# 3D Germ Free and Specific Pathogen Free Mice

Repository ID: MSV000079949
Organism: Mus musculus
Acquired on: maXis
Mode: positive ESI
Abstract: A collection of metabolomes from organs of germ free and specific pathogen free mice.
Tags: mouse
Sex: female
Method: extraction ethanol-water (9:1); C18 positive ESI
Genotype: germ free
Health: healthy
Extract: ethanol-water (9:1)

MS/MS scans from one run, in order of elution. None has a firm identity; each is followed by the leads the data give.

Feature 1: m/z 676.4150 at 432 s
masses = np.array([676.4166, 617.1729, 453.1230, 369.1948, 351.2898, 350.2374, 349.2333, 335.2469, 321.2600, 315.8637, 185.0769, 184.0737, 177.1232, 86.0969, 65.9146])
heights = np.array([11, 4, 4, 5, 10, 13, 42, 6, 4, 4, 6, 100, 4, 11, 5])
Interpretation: A weak lead: PS 28:2, C34H62NO10P, [M+H]+.

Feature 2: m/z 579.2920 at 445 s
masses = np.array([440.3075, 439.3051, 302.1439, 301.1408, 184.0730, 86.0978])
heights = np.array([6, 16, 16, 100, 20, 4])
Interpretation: Best ion formula, uncertain: C32H44NaO8+.

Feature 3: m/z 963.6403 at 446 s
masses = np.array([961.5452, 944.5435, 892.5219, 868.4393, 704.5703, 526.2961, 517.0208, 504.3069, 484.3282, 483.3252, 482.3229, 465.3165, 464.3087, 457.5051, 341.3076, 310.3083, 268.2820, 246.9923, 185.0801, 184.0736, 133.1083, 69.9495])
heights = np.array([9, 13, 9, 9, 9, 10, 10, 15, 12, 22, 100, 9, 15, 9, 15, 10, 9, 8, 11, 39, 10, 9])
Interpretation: Best ion formula, uncertain: C46H97N2O14P2+. A better scan would help confirm this.
